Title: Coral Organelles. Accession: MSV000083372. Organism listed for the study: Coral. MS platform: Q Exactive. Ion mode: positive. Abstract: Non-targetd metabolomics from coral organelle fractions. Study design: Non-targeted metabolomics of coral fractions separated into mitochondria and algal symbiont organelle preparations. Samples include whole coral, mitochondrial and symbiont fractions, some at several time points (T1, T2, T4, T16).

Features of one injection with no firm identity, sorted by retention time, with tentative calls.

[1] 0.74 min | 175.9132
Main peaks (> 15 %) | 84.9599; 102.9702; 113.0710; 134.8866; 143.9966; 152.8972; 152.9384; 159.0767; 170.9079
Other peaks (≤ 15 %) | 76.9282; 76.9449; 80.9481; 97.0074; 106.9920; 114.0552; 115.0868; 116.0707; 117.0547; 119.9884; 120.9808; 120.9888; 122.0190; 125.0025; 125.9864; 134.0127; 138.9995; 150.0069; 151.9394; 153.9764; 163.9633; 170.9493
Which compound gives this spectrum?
Reads as inorganic or metal-containing ion. Estimated probability 0.80.

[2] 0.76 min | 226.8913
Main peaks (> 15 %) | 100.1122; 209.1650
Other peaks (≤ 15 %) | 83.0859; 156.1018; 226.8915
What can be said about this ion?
No formula scored well. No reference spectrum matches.

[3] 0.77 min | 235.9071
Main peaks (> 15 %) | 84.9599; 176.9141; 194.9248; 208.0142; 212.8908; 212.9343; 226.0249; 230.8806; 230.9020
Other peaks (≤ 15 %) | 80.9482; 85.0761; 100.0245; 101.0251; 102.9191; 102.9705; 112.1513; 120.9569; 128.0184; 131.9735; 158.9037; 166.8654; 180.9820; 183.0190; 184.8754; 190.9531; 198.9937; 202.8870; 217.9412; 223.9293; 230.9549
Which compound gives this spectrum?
Reads as inorganic or metal-containing ion. Estimated probability 0.65.

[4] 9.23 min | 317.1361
Main peaks (> 15 %) | 317.1363 [C16H22NaO5+ (precursor)]
Other peaks (≤ 15 %) | 97.0649 [C6H9O+]; 101.0603 [C5H9O2+]; 109.0646 [C7H9O+]; 111.0439 [C6H7O2+]; 113.0602 [C6H9O2+]; 123.0423; 255.1884; 259.1305 [C14H20NaO3+]
Best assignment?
Tentative composition C16H22NaO5+. This ion alone may not settle the call. Estimated probability 0.55.

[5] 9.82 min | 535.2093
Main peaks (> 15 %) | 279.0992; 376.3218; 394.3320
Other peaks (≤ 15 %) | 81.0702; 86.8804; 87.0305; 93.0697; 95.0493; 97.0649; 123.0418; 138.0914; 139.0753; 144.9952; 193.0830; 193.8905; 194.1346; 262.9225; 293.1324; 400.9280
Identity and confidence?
Fragments with one fitting formula: 138.0914 C8H12NO+, 95.0493 C6H7O+, 93.0697 C7H9+. No formula scored well. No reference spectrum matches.

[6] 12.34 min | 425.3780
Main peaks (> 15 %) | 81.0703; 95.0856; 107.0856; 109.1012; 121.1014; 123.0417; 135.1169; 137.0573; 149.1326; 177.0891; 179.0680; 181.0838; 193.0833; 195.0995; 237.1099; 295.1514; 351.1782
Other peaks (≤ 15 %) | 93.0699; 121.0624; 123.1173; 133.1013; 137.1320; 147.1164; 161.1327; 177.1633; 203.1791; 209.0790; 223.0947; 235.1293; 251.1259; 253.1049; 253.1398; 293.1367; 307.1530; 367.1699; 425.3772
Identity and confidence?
Fragments with one fitting formula: 161.1327 C12H17+, 149.1326 C11H17+, 135.1169 C10H15+, 133.1013 C10H13+, 123.1173 C9H15+, 121.1014 C9H13+, 109.1012 C8H13+, 107.0856 C8H11+, 95.0856 C7H11+, 93.0699 C7H9+, 81.0703 C6H9+. No formula scored well. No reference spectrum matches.
